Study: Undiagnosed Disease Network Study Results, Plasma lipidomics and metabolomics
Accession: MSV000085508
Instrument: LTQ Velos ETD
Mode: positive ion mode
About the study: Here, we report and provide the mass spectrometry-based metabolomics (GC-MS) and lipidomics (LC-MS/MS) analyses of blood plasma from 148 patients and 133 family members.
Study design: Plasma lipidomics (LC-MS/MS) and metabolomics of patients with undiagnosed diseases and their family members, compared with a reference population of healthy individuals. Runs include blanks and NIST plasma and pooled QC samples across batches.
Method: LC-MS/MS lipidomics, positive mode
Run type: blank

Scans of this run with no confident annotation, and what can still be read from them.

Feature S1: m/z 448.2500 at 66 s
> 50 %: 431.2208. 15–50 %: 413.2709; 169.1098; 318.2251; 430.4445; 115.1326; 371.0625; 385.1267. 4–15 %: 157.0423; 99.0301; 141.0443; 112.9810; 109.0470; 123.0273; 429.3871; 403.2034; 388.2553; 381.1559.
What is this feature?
Fragments with one fitting formula: 141.0443 C9H5N2+. Formula: undetermined. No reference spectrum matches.

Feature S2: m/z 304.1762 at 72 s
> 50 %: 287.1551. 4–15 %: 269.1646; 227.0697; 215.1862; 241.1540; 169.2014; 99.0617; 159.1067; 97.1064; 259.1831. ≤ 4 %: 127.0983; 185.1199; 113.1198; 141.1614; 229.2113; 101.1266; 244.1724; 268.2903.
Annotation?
Best ion formula, uncertain: C14H26NO6+. A better scan would help confirm this. Some main peaks are unassigned, so the spectrum may be mixed.

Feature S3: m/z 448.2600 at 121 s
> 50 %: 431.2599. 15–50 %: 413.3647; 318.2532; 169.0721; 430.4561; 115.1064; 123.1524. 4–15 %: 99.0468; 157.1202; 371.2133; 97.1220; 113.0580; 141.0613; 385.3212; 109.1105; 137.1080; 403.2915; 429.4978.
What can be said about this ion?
Fragments with one fitting formula: 169.0721 C6H9N4O2+, 137.1080 C8H13N2+. Formula: undetermined. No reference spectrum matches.

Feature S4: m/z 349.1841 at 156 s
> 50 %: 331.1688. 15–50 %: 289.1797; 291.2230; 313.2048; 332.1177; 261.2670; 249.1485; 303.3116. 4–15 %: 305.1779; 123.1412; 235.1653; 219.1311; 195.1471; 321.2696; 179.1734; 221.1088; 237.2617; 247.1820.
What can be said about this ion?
Best ion formula, uncertain: C18H23F2N4O+.

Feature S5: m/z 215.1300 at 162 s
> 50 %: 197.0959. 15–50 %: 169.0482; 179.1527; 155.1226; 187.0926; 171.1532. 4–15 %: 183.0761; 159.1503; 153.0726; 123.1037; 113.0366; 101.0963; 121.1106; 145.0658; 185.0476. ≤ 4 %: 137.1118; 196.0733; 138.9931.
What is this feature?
Precursor loses HCl to 179.1527. Fragments with one fitting formula: 101.0963 C6H13O+. Formula: undetermined. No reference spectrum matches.

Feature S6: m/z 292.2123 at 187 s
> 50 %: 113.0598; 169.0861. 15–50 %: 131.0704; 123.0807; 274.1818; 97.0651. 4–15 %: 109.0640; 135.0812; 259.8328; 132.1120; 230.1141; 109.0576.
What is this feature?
Best ion formula, uncertain: C14H30NO5+.
Assigned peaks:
- 97.0651 = C6H9O+
- 109.0640 = C7H9O+
- 113.0598 = C6H9O2+
- 123.0807 = C8H11O+
- 131.0704 = C6H11O3+
- 135.0812 = C9H11O+

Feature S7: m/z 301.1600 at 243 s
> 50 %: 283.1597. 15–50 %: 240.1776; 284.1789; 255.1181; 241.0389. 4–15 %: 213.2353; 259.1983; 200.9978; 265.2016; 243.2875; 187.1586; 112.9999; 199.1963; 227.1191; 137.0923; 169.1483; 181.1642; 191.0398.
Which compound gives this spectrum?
Precursor loses C2H6O to 255.1181. Formula: undetermined. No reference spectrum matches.

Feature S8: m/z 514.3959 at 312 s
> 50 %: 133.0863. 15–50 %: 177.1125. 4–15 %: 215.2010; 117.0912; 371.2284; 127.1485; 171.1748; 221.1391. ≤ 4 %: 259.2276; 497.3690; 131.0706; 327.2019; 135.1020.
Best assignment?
Tentatively CCCCCCCCCOCCOCCOCCOCCOCCOCCOCCOCCO (C25H52O9, [M+NH4]+).
Assigned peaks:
- 117.0912 = C6H13O2+
- 127.1485 = C9H19+
- 133.0863 = C6H13O3+
- 171.1748 = C11H23O+
- 177.1125 = C8H17O4+
- 215.2010 = C13H27O2+
- 221.1391 = C10H21O5+
- 371.2284 = C16H35O9+
Ranked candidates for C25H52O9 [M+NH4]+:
- CCCCCCCCCOCCOCCOCCOCCOCCOCCOCCOCCO, p=0.56
- something else, p=0.44

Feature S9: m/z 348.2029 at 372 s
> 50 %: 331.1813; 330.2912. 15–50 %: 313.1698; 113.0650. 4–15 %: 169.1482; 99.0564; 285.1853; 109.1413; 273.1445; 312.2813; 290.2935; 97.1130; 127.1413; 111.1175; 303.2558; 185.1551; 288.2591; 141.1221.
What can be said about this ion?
Best ion formula, uncertain: C16H30NO7+. A better scan would help confirm this.

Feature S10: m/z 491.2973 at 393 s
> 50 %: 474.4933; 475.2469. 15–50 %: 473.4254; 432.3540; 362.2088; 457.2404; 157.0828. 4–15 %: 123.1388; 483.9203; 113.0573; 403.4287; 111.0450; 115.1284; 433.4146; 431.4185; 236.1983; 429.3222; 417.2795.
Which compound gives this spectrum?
Formula: undetermined. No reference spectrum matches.

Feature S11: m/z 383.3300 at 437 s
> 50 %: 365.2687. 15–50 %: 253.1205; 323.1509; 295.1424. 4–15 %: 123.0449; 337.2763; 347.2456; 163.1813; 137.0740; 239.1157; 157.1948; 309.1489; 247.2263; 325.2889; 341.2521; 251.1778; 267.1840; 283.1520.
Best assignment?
Fragments with one fitting formula: 157.1948 C11H25+, 123.0449 C7H7O2+. Formula: undetermined. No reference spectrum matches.

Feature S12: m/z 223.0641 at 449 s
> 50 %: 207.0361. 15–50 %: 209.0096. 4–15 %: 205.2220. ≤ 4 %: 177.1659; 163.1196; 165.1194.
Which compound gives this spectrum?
Likely siloxane background ion. A better scan would help confirm this.

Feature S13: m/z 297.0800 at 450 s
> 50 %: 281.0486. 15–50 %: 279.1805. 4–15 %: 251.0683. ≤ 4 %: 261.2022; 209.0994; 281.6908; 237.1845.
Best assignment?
Tentative formulas, best first: C14H17O5S+ (38% of fragment height). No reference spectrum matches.

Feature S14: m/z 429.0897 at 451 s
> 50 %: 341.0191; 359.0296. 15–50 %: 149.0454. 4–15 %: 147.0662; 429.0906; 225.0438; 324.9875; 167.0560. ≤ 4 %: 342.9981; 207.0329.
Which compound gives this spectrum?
Likely siloxane background ion.

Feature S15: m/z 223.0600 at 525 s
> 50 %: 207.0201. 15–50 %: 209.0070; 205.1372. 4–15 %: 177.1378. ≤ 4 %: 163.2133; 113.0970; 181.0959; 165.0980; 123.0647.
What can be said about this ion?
Likely siloxane background ion. A better scan would help confirm this.

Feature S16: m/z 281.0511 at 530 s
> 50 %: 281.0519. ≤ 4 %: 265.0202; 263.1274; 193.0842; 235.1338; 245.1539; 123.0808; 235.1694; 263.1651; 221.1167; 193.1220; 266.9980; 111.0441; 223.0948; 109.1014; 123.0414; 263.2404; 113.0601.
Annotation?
Formula: undetermined. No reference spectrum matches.

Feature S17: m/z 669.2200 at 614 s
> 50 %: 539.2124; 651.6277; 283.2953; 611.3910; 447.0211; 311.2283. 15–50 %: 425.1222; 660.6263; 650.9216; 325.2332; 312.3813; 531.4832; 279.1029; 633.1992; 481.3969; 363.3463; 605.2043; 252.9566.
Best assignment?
Precursor loses 2 H2O to 633.1992, CH2O2 + H2O to 605.2043. Formula: undetermined. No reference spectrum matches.

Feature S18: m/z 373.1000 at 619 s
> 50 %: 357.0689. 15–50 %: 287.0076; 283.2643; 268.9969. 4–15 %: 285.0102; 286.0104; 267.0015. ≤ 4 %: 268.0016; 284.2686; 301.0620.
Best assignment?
Tentative formulas, best first: C13H17N4O9+ (38% of fragment height). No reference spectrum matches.

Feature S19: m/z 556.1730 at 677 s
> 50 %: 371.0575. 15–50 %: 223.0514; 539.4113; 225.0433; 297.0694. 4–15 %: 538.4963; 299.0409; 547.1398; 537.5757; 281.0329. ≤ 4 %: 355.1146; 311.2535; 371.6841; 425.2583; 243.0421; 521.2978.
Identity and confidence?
Likely siloxane background ion. A better scan would help confirm this.

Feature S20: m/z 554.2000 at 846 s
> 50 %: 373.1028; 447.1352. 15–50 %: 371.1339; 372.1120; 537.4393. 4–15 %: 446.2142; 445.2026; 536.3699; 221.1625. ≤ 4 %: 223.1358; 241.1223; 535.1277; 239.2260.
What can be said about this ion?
Tentative formulas, best first: C25H36N3O7S2+ (73% of fragment height). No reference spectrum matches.

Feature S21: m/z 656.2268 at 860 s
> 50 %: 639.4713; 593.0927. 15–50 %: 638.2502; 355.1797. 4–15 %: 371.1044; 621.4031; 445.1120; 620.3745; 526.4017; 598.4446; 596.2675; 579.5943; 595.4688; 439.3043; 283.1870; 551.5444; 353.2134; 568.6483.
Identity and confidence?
Likely siloxane background ion. A better scan would help confirm this.

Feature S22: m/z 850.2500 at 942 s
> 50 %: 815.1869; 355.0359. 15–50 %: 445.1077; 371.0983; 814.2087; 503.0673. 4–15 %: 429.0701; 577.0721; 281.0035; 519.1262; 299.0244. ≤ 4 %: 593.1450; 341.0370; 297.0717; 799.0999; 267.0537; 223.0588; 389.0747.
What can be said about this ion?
Likely siloxane background ion. A better scan would help confirm this.

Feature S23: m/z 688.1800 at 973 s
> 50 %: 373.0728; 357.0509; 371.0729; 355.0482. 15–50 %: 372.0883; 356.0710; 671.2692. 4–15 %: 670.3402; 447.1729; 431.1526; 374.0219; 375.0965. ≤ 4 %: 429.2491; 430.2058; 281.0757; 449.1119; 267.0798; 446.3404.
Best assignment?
Likely siloxane background ion. A better scan would help confirm this.

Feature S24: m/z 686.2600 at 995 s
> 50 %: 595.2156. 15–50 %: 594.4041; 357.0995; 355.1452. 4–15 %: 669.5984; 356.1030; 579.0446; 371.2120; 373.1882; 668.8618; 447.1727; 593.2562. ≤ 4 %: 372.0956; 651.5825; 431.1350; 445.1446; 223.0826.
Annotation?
Likely siloxane background ion. A better scan would help confirm this.

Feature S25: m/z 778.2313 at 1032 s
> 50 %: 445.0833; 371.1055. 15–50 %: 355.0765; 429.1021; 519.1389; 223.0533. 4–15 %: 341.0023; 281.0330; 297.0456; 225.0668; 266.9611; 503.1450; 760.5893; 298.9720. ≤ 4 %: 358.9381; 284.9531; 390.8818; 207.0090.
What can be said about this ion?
Likely siloxane background ion. A better scan would help confirm this.
